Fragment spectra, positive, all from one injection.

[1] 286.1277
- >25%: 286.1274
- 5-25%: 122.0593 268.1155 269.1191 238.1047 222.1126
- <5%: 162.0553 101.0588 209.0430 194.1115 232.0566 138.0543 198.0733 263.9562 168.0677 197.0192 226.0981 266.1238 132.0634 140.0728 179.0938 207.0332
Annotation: Precursor loses H2O to 268.1155, CH2O2 + H2O to 222.1126. Tentative composition C11H21NNaO6+. Another ion of the same compound would help confirm this. Retention time: 31 s.

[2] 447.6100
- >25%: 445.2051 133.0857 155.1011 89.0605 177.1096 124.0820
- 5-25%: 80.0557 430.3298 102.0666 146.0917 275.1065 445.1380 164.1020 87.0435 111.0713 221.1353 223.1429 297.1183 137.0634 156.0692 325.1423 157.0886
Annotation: By mass alone: 146.0917 C5H12N3O2+, 89.0605 C4H9O2+, 87.0435 C4H7O2+. Retention time: 231 s.

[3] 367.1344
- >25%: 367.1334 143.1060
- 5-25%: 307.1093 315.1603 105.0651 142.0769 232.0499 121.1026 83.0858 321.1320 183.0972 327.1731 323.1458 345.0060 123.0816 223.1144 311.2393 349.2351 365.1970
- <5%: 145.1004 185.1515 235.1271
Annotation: By mass alone: 145.1004 C11H13+, 105.0651 C3H9N2O2+, 83.0858 C6H11+. Retention time: 256 s.

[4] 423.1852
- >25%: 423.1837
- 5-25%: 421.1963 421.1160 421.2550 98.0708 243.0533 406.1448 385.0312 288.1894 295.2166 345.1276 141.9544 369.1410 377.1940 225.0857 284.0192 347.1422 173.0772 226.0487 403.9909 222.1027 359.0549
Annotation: By mass alone: 98.0708 C4H8N3+. Retention time: 137 s.

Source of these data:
Organism or sample type: Homo sapiens
Acquired on: maXis
Study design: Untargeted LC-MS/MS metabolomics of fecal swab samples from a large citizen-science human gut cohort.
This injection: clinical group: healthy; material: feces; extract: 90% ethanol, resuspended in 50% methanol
Data set: AmericanGut3K dataset
Keywords: Fecal
Accession: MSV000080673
